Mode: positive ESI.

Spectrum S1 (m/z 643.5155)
weak: 67.0529, 81.0692 [C6H9+], 97.1007 [C7H13+], 109.1004 [C8H13+], 119.0847 [C9H11+], 133.1006 [C10H13+] | medium: 95.0852 [C7H11+], 280.2625 [C18H34NO+], 500.4815 [C34H62NO+], 643.5158 [C36H72N2O5P+ (precursor)] | strong: 262.2519 [C18H32N+], 518.4915 [C34H64NO2+]
Annotation: Likely formula C36H71N2O5P ([M+H]+, ion C36H72N2O5P+). Eluted at 1114 s.
Ranked candidates for C36H71N2O5P [M+H]+: CCCCCCCCCC=CCCC=CC(O)C(COP(=O)(O)CCN)NC(=O)CCCCCCCCCCCCCCC (0.57); none of these (0.43)

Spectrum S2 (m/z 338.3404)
weak: 69.0695 [C5H9+], 71.0849 [C5H11+], 81.0696 [C6H9+], 86.0599 [C4H8NO+], 93.0697 [C7H9+], 95.0852 [C7H11+], 100.0754 [C5H10NO+], 107.0854 [C8H11+], 109.1010 [C8H13+], 111.1166 [C8H15+], 114.0910 [C6H12NO+], 121.1010 [C9H13+], 125.0960 [C8H13O+], 128.1067 [C7H14NO+], 135.1169 [C10H15+], 142.1221 [C8H16NO+], 149.1319 [C11H17+], 303.3047 [C22H39+ (H2O + NH3 lost)] | medium: 83.0852 [C6H11+], 97.1008 [C7H13+], 321.3151 [C22H41O+ (NH3 lost)] | strong: 338.3415 [C22H44NO+ (precursor)]
Annotation: Likely formula C22H43NO ([M+H]+, ion C22H44NO+). Likely class: Fatty Acyls. Eluted at 1137 s.

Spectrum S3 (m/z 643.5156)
weak: 67.0537, 97.1007 [C7H13+], 109.1016 [C8H13+], 126.0315 [C2H9NO3P+] | medium: 81.0695 [C6H9+], 95.0847 [C7H11+], 280.2627 [C18H34NO+], 500.4839, 643.5156 [C36H72N2O5P+ (precursor)] | strong: 262.2531 [C18H32N+], 518.4927 [C34H64NO2+]
Annotation: Likely formula C36H71N2O5P ([M+H]+, ion C36H72N2O5P+). Eluted at 1042 s.
Ranked candidates for C36H71N2O5P [M+H]+: CCCCCCCCCC=CCCC=CC(O)C(COP(=O)(O)CCN)NC(=O)CCCCCCCCCCCCCCC (0.57); none of these (0.43)

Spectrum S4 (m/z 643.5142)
weak: 93.0693 [C7H9+], 97.1008 [C7H13+], 109.1009 [C8H13+], 119.0853 [C9H11+], 126.0308 [C2H9NO3P+], 245.2265 [C18H29+] | medium: 81.0691 [C6H9+], 95.0851 [C7H11+], 643.5139 [C36H72N2O5P+ (precursor)] | strong: 262.2522 [C18H32N+], 280.2625 [C18H34NO+], 500.4827 [C34H62NO+], 518.4910 [C34H64NO2+]
Annotation: Likely formula C36H71N2O5P ([M+H]+, ion C36H72N2O5P+). Eluted at 1061 s.
Ranked candidates for C36H71N2O5P [M+H]+: CCCCCCCCCC=CCCC=CC(O)C(COP(=O)(O)CCN)NC(=O)CCCCCCCCCCCCCCC (0.57); none of these (0.43)

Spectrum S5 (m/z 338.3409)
weak: 81.0693 [C6H9+], 109.1014 [C8H13+], 114.0910 [C6H12NO+], 135.1176 | medium: 69.0692 [C5H9+], 83.0849 [C6H11+], 95.0849 [C7H11+], 97.1009 [C7H13+], 321.3158 | strong: 338.3409 [C22H44NO+ (precursor)]
Annotation: Tentatively the lipid FA 22:1 amide (C22H43NO, [M+H]+). Eluted at 1166 s.

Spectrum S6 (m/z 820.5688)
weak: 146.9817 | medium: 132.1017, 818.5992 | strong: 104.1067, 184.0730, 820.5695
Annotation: By mass alone: 132.1017 C6H14NO2+, 104.1067 C5H14NO+. Formula: undetermined. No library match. Eluted at 1202 s.

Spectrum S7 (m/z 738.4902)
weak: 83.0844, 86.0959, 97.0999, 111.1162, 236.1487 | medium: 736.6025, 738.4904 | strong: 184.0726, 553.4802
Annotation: Formula candidates: C37H73NO11P+ (74% of fragment height). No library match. Eluted at 1028 s.

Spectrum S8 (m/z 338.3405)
weak: 69.0693 [C5H9+], 71.0851 [C5H11+], 81.0694 [C6H9+], 86.0597 [C4H8NO+], 93.0695 [C7H9+], 95.0852 [C7H11+], 100.0754 [C5H10NO+], 107.0852 [C8H11+], 109.1007 [C8H13+], 111.0801 [C7H11O+], 114.0909 [C6H12NO+], 121.1008 [C9H13+], 125.0957 [C8H13O+], 128.1066 [C7H14NO+], 135.1165 [C10H15+], 142.1223 [C8H16NO+], 149.1324 [C11H17+], 303.3043 [C22H39+ (H2O + NH3 lost)] | medium: 83.0851 [C6H11+], 97.1009 [C7H13+], 321.3147 [C22H41O+ (NH3 lost)] | strong: 338.3410 [C22H44NO+ (precursor)]
Annotation: Likely formula C22H43NO ([M+H]+, ion C22H44NO+). Likely class: Fatty Acyls. Eluted at 1136 s.

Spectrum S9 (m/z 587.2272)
weak: 105.0694 [C8H9+], 121.1007 [C9H13+], 135.1169 [C10H15+], 147.0804 [C10H11O+], 455.2226, 496.1896 [C34H26NO3+ (CH5N3O2 lost)], 500.2197 [C34H30NO3+ (CHN3O2 lost)], 527.2076, 543.2384 [C34H31N4O3+ (CO2 lost)] | medium: 483.2164, 511.2122 [C33H27N4O2+ (C2H4O3 lost)] | strong: 587.2275 [C35H31N4O5+ (precursor)]
Annotation: Best ion formula, uncertain: C35H31N4O5+. This scan alone may not settle the call. Eluted at 1025 s.
Ranked candidates for C35H30N4O5 [M+H]+: C=CC1=C(C)c2cc3[nH]c(c(C=CC(=O)O)c3C)c3c4nc(cc5[nH]c(cc1n2)c(C)c5C=C)C(C)=C4C(=O)C3C(=O)OC (0.27); none of these (0.73)

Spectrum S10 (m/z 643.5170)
weak: 81.0693 [C6H9+], 109.1002 [C8H13+], 119.0848 [C9H11+], 133.1004 [C10H13+], 184.0732 | medium: 95.0850 [C7H11+], 97.1007 [C7H13+] | strong: 262.2526 [C18H32N+], 280.2628 [C18H34NO+], 500.4837, 518.4919 [C34H64NO2+]
Annotation: Likely formula C36H71N2O5P ([M+H]+, ion C36H72N2O5P+). Eluted at 1130 s.
Ranked candidates for C36H71N2O5P [M+H]+: CCCCCCCCCC=CCCC=CC(O)C(COP(=O)(O)CCN)NC(=O)CCCCCCCCCCCCCCC (0.57); none of these (0.43)

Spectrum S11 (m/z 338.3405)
weak: 69.0691 [C5H9+], 81.0695 [C6H9+], 86.0593 [C4H8NO+], 95.0852 [C7H11+], 100.0751 [C5H10NO+], 109.1008 [C8H13+], 121.1011 [C9H13+], 125.0957 [C8H13O+], 135.1154 [C10H15+], 139.1120 [C9H15O+], 149.1323 [C11H17+], 156.1381 [C9H18NO+], 170.1535 [C10H20NO+], 184.1697 [C11H22NO+], 212.2018, 226.2170, 303.3051 | medium: 83.0850 [C6H11+], 97.1008 [C7H13+], 321.3147 [C22H41O+ (NH3 lost)] | strong: 338.3411 [C22H44NO+ (precursor)]
Annotation: Tentatively the lipid FA 22:1 amide (C22H43NO, [M+H]+). Eluted at 1153 s.

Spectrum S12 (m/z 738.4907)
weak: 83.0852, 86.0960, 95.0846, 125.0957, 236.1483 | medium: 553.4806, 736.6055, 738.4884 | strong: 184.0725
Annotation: By mass alone: 95.0846 C7H11+. Formula candidates: C44H68NO8+ (87% of fragment height). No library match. Eluted at 1029 s.

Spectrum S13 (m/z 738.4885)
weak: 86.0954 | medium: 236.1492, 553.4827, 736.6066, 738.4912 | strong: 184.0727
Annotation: Formula candidates: C37H73NO11P+ (74% of fragment height). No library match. Eluted at 1039 s.

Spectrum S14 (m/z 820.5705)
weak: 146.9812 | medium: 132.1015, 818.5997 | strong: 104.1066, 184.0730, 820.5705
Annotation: By mass alone: 132.1015 C6H14NO2+, 104.1066 C5H14NO+. Formula: undetermined. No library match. Eluted at 1204 s.

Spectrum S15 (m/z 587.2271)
weak: 105.0695 [C8H9+], 121.1008 [C9H13+], 135.1157 [C10H15+], 455.2226, 496.1907 [C34H26NO3+ (CH5N3O2 lost)], 500.2194 [C34H30NO3+ (CHN3O2 lost)], 527.2073, 543.2382 [C34H31N4O3+ (CO2 lost)] | medium: 483.2174, 511.2121 [C33H27N4O2+ (C2H4O3 lost)] | strong: 587.2272 [C35H31N4O5+ (precursor)]
Annotation: Best ion formula, uncertain: C35H31N4O5+. This scan alone may not settle the call. Eluted at 1023 s.
Ranked candidates for C35H30N4O5 [M+H]+: C=CC1=C(C)c2cc3[nH]c(c(C=CC(=O)O)c3C)c3c4nc(cc5[nH]c(cc1n2)c(C)c5C=C)C(C)=C4C(=O)C3C(=O)OC (0.27); none of these (0.73)

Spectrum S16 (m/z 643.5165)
weak: 81.0695 [C6H9+], 91.0542 [C7H7+], 97.1009 [C7H13+], 109.1006 [C8H13+], 119.0856 [C9H11+], 126.0314 [C2H9NO3P+] | medium: 95.0851 [C7H11+], 625.5070 [C36H70N2O4P+ (H2O lost)], 643.5151 [C36H72N2O5P+ (precursor)] | strong: 262.2531 [C18H32N+], 280.2636 [C18H34NO+], 500.4833, 518.4921 [C34H64NO2+]
Annotation: Likely formula C36H71N2O5P ([M+H]+, ion C36H72N2O5P+). Eluted at 1149 s.
Ranked candidates for C36H71N2O5P [M+H]+: CCCCCCCCCC=CCCC=CC(O)C(COP(=O)(O)CCN)NC(=O)CCCCCCCCCCCCCCC (0.57); none of these (0.43)

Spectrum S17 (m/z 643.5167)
weak: 67.0538, 81.0693 [C6H9+], 97.1010 [C7H13+], 109.1011 [C8H13+], 119.0849 [C9H11+], 133.1008 [C10H13+] | medium: 95.0847 [C7H11+], 643.5149 [C36H72N2O5P+ (precursor)] | strong: 262.2524 [C18H32N+], 280.2629 [C18H34NO+], 500.4822 [C34H62NO+], 518.4914 [C34H64NO2+]
Annotation: Likely formula C36H71N2O5P ([M+H]+, ion C36H72N2O5P+). Eluted at 1097 s.
Ranked candidates for C36H71N2O5P [M+H]+: CCCCCCCCCC=CCCC=CC(O)C(COP(=O)(O)CCN)NC(=O)CCCCCCCCCCCCCCC (0.57); none of these (0.43)

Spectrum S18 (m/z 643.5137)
weak: 81.0693 [C6H9+], 97.1007 [C7H13+], 109.1013 [C8H13+], 119.0855 [C9H11+], 133.1009 [C10H13+] | medium: 95.0849 [C7H11+], 643.5159 [C36H72N2O5P+ (precursor)] | strong: 262.2530 [C18H32N+], 280.2632 [C18H34NO+], 500.4822 [C34H62NO+], 518.4921 [C34H64NO2+]
Annotation: Likely formula C36H71N2O5P ([M+H]+, ion C36H72N2O5P+). Eluted at 1102 s.
Ranked candidates for C36H71N2O5P [M+H]+: CCCCCCCCCC=CCCC=CC(O)C(COP(=O)(O)CCN)NC(=O)CCCCCCCCCCCCCCC (0.57); none of these (0.43)

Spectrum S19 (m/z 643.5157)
weak: 67.0531 [C5H7+], 97.1005 [C7H13+], 109.1005 [C8H13+], 119.0854 [C9H11+], 126.0308 [C2H9NO3P+] | medium: 81.0695 [C6H9+], 95.0847 [C7H11+], 625.5057 [C36H70N2O4P+ (H2O lost)], 643.5160 [C36H72N2O5P+ (precursor)] | strong: 262.2525 [C18H32N+], 280.2638, 500.4825 [C34H62NO+], 518.4921 [C34H64NO2+]
Annotation: Likely formula C36H71N2O5P ([M+H]+, ion C36H72N2O5P+). Eluted at 1077 s.
Ranked candidates for C36H71N2O5P [M+H]+: CCCCCCCCCC=CCCC=CC(O)C(COP(=O)(O)CCN)NC(=O)CCCCCCCCCCCCCCC (0.57); none of these (0.43)

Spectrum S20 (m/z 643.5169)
weak: 81.0693 [C6H9+], 93.0696 [C7H9+], 97.1008 [C7H13+], 109.1008 [C8H13+], 119.0857 [C9H11+], 126.0303 [C2H9NO3P+] | medium: 95.0851 [C7H11+], 643.5167 [C36H72N2O5P+ (precursor)] | strong: 262.2523 [C18H32N+], 280.2634 [C18H34NO+], 500.4832, 518.4925 [C34H64NO2+]
Annotation: Likely formula C36H71N2O5P ([M+H]+, ion C36H72N2O5P+). Eluted at 1065 s.
Ranked candidates for C36H71N2O5P [M+H]+: CCCCCCCCCC=CCCC=CC(O)C(COP(=O)(O)CCN)NC(=O)CCCCCCCCCCCCCCC (0.57); none of these (0.43)

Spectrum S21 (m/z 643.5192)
weak: 79.0535 [C6H7+], 83.0852 [C6H11+], 93.0692 [C7H9+], 97.1008 [C7H13+], 109.1004 [C8H13+], 119.0856 [C9H11+], 126.0312 [C2H9NO3P+] | medium: 95.0852 [C7H11+], 280.2629 [C18H34NO+], 500.4836, 643.5165 [C36H72N2O5P+ (precursor)] | strong: 262.2531, 518.4918 [C34H64NO2+]
Annotation: Likely formula C36H71N2O5P ([M+H]+, ion C36H72N2O5P+). Eluted at 1164 s.
Ranked candidates for C36H71N2O5P [M+H]+: CCCCCCCCCC=CCCC=CC(O)C(COP(=O)(O)CCN)NC(=O)CCCCCCCCCCCCCCC (0.57); none of these (0.43)

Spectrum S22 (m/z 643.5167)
weak: 109.1000 [C8H13+], 119.0856 [C9H11+], 123.1163 [C9H15+], 133.1016 [C10H13+] | medium: 81.0703 [C6H9+], 95.0856 [C7H11+], 625.5064 [C36H70N2O4P+ (H2O lost)], 643.5172 [C36H72N2O5P+ (precursor)] | strong: 262.2531 [C18H32N+], 280.2634 [C18H34NO+], 500.4832, 518.4919 [C34H64NO2+]
Annotation: Likely formula C36H71N2O5P ([M+H]+, ion C36H72N2O5P+). Eluted at 1194 s.
Ranked candidates for C36H71N2O5P [M+H]+: CCCCCCCCCC=CCCC=CC(O)C(COP(=O)(O)CCN)NC(=O)CCCCCCCCCCCCCCC (0.57); none of these (0.43)

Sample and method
Organism: Orbicella faveolata
Instrument: impact II
Preparation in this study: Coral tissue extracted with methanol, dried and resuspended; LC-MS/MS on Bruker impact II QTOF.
This injection: time: Fall; material: coral tissue extract
Data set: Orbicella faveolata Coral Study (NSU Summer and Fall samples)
